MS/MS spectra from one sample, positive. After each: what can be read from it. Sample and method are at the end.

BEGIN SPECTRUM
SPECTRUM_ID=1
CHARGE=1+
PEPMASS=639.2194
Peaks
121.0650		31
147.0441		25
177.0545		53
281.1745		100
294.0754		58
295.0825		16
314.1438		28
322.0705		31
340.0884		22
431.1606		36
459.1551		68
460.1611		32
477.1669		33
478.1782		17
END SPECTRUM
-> Precursor loses C6H10O5 to 477.1669, C6H12O6 to 459.1551. Small ions: 121.0650 C8H9O+. Formula candidates: C32H35N2O12+ (93% of fragment height). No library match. tR 187 s.

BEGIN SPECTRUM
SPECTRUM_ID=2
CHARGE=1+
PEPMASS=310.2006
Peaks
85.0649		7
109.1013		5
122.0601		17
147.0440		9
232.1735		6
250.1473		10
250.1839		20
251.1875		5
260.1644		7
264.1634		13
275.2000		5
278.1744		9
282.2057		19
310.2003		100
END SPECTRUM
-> Best ion formula, uncertain: C17H28NO4+. tR 199 s.

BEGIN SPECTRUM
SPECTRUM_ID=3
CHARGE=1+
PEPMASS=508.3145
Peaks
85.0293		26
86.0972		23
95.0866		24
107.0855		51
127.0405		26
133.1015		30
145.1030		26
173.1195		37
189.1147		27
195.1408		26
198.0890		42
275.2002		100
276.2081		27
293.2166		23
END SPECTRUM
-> Small ions: 133.1015 C10H13+, 107.0855 C8H11+, 86.0972 C5H12N+. Possible markers: 86.0972 (leucine or isoleucine immonium). No formula scored well. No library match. tR 196 s.

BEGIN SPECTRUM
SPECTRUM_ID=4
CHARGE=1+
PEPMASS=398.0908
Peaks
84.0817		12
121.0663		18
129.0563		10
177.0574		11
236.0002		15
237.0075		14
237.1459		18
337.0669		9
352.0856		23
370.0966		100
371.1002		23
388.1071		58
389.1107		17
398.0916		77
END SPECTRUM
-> Precursor loses CO to 370.0966, CH2O2 to 352.0856. No formula scored well. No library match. tR 189 s.

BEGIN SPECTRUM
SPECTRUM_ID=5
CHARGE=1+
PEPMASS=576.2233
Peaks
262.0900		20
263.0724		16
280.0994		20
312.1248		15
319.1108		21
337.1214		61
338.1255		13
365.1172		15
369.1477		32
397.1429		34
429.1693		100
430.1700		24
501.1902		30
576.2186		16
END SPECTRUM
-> Precursor loses C2H5NO2 to 501.1902. No formula scored well. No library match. tR 199 s.

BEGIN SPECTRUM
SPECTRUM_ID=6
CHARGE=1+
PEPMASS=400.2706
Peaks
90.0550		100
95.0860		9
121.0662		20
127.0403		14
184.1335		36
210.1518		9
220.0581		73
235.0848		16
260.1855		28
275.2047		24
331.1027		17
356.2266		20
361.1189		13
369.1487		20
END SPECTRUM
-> Best ion formula, uncertain: C21H38NO6+. tR 195 s.

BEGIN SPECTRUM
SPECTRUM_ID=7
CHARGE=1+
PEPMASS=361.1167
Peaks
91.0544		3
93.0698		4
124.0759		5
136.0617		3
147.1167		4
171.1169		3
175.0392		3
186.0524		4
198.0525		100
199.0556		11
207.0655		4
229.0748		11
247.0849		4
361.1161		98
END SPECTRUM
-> Precursor loses C5H8O4 to 229.0748. Small ions: 124.0759 C7H10NO+. Formula candidates: C14H22N2O7P+ (96% of fragment height). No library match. tR 197 s.

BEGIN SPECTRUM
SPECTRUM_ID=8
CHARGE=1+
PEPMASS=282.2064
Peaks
79.0544		3 [C6H7+]
80.0498		2 [C5H6N+]
81.0701		5 [C6H9+]
93.0699		4 [C7H9+]
94.0652		3 [C6H8N+]
95.0857		3 [C7H11+]
107.0855		2 [C8H11+]
108.0808		5 [C7H10N+]
121.0649		11 [C8H9O+]
126.0915		9 [C7H12NO+]
147.0441		35 [C9H7O2+]
168.0658		2 [C8H10NO3+]
250.1795		4 [C15H24NO2+ (loss of CH4O)]
282.2057		100 [C16H28NO3+ (precursor)]
END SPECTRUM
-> Best ion formula, uncertain: C16H28NO3+. tR 199 s.

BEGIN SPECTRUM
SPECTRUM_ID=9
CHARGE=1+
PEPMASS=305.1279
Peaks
91.0543		2
119.0492		7 [C8H7O+]
147.0442		100 [C9H7O2+]
148.0475		12
154.0652		32 [C11H8N+]
155.0686		4
159.0918		20 [C10H11N2+]
160.0955		3
168.0809		5 [C12H10N+]
211.0867		13 [C13H11N2O+ (loss of C6H6O)]
212.0907		2
305.1274		1 [C19H17N2O2+ (precursor)]
END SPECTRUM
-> Ion C19H17N2O2+, likely [M+H]+ of C19H16N2O2; structure open. tR 190 s.
Candidates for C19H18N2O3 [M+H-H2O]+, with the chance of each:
N-(p-Coumaroyl) serotonin, O=C(C=Cc1ccc(O)cc1)NCCc1c[nH]c2ccc(O)cc12: 12%
none of these: 88%

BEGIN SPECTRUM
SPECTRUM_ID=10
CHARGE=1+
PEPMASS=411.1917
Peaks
81.0705		5 [C6H9+]
84.0816		10 [C5H10N+]
117.0920		9
121.0659		8
145.0285		29 [C9H5O2+]
147.0442		44 [C9H7O2+]
177.0549		100 [C10H9O3+]
178.0604		11
209.1183		11 [C12H17O3+]
218.1202		5
235.1442		32 [C13H19N2O2+]
236.1503		5
265.1543		21 [C14H21N2O3+]
266.1606		7
END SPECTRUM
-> [M+H]+ of C23H26N2O5; best candidate, uncertain: COc1cc(C=CC(=O)NCCCCNC(=O)C=Cc2ccc(O)cc2)ccc1O. Class: Cinnamic acids and derivatives. tR 191 s.
Candidates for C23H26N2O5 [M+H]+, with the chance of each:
COc1cc(C=CC(=O)NCCCCNC(=O)C=Cc2ccc(O)cc2)ccc1O: 69%
Coumaroyl feruloylputrescine, COc1cc(C=CC(=O)N(CCCCN)C(=O)C=Cc2ccc(O)cc2)ccc1O: 4%
none of these: 27%

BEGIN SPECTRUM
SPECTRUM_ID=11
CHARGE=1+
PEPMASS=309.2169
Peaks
148.0757		1 [C9H10NO+]
162.0915		1 [C10H12NO+]
208.1333		1 [C12H18NO2+]
232.1697		3 [C15H22NO+ (loss of C2H7NO2)]
240.1595		1 [C13H22NO3+ (loss of C4H7N)]
242.1539		1 [C16H20NO+ (loss of CH9NO2)]
259.1802		2 [C16H23N2O+ (loss of CH6O2)]
260.1637		5 [C16H22NO2+ (loss of CH7NO)]
261.1678		1
277.1908		15 [C16H25N2O2+ (loss of CH4O)]
278.1944		3
281.2225		1 [C16H29N2O2+ (loss of CO)]
292.1886		1
309.2169		100 [C17H29N2O3+ (precursor)]
END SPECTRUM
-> Best ion formula, uncertain: C17H29N2O3+. A better scan would help confirm this. tR 186 s.

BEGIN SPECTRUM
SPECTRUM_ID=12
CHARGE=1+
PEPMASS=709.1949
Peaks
145.0292		4 [C9H5O2+]
147.0458		6
159.0931		3
167.0339		19 [C8H7O4+]
177.0572		43
178.0604		3
199.0394		26 [C12H7O3+]
203.0551		5 [C8H11O6+]
207.0671		9
329.0904		16
331.1700		3 [C23H23O2+]
403.1005		28
421.1162		4
709.1958		100 [C30H38NaO18+ (precursor)]
END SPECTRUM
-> Ion formula C30H38NaO18+; adduct and structure open. Class: Carboxylic acids and derivatives. tR 194 s.

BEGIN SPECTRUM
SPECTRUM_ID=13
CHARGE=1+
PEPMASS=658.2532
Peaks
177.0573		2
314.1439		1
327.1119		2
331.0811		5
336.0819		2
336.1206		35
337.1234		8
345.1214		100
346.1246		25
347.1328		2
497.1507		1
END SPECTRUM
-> Formula candidates: C26H44NO18+ (100% of fragment height). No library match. tR 189 s.

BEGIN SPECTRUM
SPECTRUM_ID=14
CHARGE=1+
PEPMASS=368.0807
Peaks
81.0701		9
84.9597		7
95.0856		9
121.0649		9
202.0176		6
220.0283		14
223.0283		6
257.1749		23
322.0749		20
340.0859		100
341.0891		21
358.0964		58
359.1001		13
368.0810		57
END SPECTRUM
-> Precursor loses CO to 340.0859, CH2O2 to 322.0749. Small ions: 121.0649 C8H9O+, 95.0856 C7H11+, 81.0701 C6H9+. No formula scored well. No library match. tR 184 s.

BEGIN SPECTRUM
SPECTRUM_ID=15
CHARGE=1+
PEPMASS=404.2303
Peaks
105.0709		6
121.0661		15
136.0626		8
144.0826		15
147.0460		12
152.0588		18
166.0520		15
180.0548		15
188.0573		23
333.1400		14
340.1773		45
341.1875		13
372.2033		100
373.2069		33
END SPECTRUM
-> Precursor loses CH4O to 372.2033. No formula scored well. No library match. tR 186 s.

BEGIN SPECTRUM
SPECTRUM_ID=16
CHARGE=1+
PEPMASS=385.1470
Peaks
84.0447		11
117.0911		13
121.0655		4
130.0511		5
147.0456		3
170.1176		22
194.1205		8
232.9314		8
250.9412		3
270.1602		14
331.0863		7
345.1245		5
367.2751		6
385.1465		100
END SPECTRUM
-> Small ions: 121.0655 C8H9O+, 117.0911 C6H13O2+, 84.0447 C4H6NO+. Possible markers: 84.0447 (glutamate or glutamine fragment). No formula scored well. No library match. tR 193 s.

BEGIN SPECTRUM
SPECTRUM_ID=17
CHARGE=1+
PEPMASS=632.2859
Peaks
76.0218		14 [C2H6NS+]
162.0220		23 [C5H8NO3S+]
179.0486		29
231.0440		15
233.0590		17
289.1794		19 [C18H25O3+]
321.1518		14 [C18H25O3S+]
346.1831		12
357.1477		13 [C16H25N2O5S+]
364.1942		25 [C20H30NO3S+]
467.2209		27 [C23H35N2O6S+]
468.2236		11
485.2317		100 [C23H37N2O7S+]
486.2346		29
END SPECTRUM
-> Ion C28H46N3O11S+, likely [M+H]+ of C28H45N3O11S; structure open. Class: Carboxylic acids and derivatives. A better scan would help confirm this. tR 197 s.

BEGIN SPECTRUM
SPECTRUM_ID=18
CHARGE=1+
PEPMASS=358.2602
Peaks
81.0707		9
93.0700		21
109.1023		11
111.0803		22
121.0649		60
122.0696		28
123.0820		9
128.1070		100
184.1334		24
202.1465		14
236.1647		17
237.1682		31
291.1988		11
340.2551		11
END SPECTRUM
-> Small ions: 128.1070 C7H14NO+, 121.0649 C8H9O+, 93.0700 C7H9+, 81.0707 C6H9+. No formula scored well. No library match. tR 196 s.

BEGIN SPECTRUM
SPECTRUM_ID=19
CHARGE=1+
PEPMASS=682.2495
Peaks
91.0551		2
119.0506		4
121.0648		18 [C8H9O+]
122.0692		1
145.0285		16 [C9H5O2+]
147.0441		6 [C9H7O2+]
175.0389		18 [C10H7O3+]
177.0547		100 [C10H9O3+]
178.0580		13
207.0652		45 [C11H11O4+]
208.0697		6
314.1037		2
314.1382		73 [C18H20NO4+]
315.1411		16
END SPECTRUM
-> Best ion formula, uncertain: C35H40NO13+. tR 198 s.

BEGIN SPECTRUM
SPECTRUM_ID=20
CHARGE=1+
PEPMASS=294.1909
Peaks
79.0544		23 [C6H7+]
81.0700		35 [C6H9+]
83.0856		30 [C6H11+]
85.0284		21 [C4H5O2+]
87.0442		100 [C4H7O2+]
93.0701		23 [C7H9+]
95.0864		18 [C7H11+]
97.1013		72 [C7H13+]
107.0856		37 [C8H11+]
109.1014		22 [C8H13+]
121.0647		51 [C8H9O+]
125.0976		36
173.1197		28 [C12H15N+•]
176.1434		31 [C12H18N+]
END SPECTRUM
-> Best ion formula, uncertain: C13H28NO6+. tR 197 s.

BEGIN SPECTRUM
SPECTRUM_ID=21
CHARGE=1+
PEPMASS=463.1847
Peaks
105.0712		1
110.0715		3
121.0663		2
130.0511		1 [C6H7N2Na+•]
140.0701		2 [C7H10NO2+]
147.0457		1
156.0787		1 [C9H11NNa+]
177.0565		1 [C13H7N+•]
199.0393		2 [C12H7O3+]
269.1288		2
287.1406		2
418.2776		2
448.1661		1
463.1843		100 [C24H28N2NaO6+ (precursor)]
END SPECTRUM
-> Ion formula C24H28N2NaO6+; adduct and structure open. Class: Cinnamic acids and derivatives. Another ion of the same compound would help confirm this. tR 186 s.

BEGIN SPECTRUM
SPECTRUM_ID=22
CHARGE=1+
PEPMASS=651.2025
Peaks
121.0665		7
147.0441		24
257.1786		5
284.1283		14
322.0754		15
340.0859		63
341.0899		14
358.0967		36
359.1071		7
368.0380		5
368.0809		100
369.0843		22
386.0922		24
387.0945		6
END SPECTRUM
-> Formula candidates: C29H35N2O15+ (96% of fragment height). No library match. tR 185 s.

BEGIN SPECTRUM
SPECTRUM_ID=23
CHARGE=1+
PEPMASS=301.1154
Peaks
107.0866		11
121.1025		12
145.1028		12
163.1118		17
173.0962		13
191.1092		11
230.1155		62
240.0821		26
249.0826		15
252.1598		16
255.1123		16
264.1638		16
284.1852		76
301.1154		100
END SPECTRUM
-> Small ions: 163.1118 C11H15O+. No formula scored well. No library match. tR 190 s.

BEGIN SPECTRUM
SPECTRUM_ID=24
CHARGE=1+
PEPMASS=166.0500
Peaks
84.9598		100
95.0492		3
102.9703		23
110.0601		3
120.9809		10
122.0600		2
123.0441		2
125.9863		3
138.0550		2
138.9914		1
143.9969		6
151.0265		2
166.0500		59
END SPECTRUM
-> Likely calcium adduct ion: CaC2H12N3O3+. tR 187 s.

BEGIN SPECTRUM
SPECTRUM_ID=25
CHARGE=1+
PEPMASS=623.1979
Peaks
85.0285		22 [C4H5O2+]
177.0549		25 [C10H9O3+]
313.0697		82 [C17H13O6+]
314.0732		18
329.0655		74 [C17H13O7+]
330.0689		19
343.0808		21 [C18H15O7+]
353.1027		42 [C20H17O6+]
381.0971		63 [C21H17O7+]
409.0918		100
410.0956		32
427.1026		67 [C22H19O9+]
441.1189		26 [C23H21O9+]
445.1127		34 [C22H21O10+]
END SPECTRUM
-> Ion C29H35O15+, likely [M+H]+ of C29H34O15; structure open. Class: Flavonoids. tR 196 s.

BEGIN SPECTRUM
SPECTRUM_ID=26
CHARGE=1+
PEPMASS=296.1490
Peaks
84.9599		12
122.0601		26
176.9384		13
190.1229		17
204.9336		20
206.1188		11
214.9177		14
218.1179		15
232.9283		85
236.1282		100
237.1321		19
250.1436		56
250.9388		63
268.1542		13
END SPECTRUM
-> Ion C15H22NO5+, likely [M+H]+ of C15H21NO5; structure open. tR 195 s.

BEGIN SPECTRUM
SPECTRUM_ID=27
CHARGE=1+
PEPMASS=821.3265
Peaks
138.0914		29 [C8H12NO+]
166.0864		32 [C9H12NO2+]
285.1228		10 [C16H17N2O3+]
295.1073		11 [C17H15N2O3+]
339.0979		100
340.1006		22
357.1086		42 [C18H17N2O6+]
371.1240		62 [C19H19N2O6+]
372.1285		16
460.1867		19 [C26H26N3O5+]
462.1649		12 [C25H24N3O6+]
504.1777		17 [C27H26N3O7+]
522.1865		13 [C27H28N3O8+]
536.2041		9
END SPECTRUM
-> Ion C41H49N4O14+, likely [M+H]+ of C41H48N4O14; structure open. A better scan would help confirm this. tR 194 s.
Candidates, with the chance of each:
COC(=O)C1C(=O)c2c([nH]c(Cc3[nH]c(C=O)c(C)c3CCOC3OC(CO)C(O)C(O)C3O)c2C)C1c1[nH]c(C=C2NC(=O)C(C3CO3)=C2C)c(C)c1CCC(=O)O as [M+H]+ (in silico): 7%
Ep-PxB-2, COC(=O)C1C(=O)c2c([nH]c(Cc3[nH]c(C=O)c(C)c3CCOC3OC(CO)C(O)C(O)C3O)c2C)C1c1[nH]c(C=C2NC(=O)C(C(O)CO)=C2C)c(C)c1CCC(=O)O as [M+H-H2O]+: 3%
none of these: 90%

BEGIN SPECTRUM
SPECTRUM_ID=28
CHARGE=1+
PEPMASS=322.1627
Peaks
95.0865		4
119.0490		6 [C8H7O+]
121.0662		3
130.0664		4
136.1123		4 [C9H14N+]
147.0441		100 [C9H7O2+]
148.0474		6
159.0918		22
160.0759		11 [C10H10NO+]
177.1024		18
278.2157		4
304.1512		23 [C15H23NNaO4+ (loss of H2O)]
306.1672		11
322.1617		60 [C15H25NNaO5+ (precursor)]
END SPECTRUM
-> Best ion formula, uncertain: C15H25NNaO5+. Another ion of the same compound would help confirm this. tR 193 s.

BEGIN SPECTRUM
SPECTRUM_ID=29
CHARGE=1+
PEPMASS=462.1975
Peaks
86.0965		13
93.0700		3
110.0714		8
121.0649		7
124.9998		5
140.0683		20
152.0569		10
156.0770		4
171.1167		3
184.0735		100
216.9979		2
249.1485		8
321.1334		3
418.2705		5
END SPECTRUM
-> Small ions: 121.0649 C8H9O+, 86.0965 C5H12N+. No formula scored well. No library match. tR 189 s.

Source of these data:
Species: Zea mays with Bacillus subtilis
Acquired on: Q-Exactive
Preparation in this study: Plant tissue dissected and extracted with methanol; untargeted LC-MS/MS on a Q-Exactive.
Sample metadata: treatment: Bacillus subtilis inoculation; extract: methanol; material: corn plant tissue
Dataset: Corn-Bacillus Interaction V
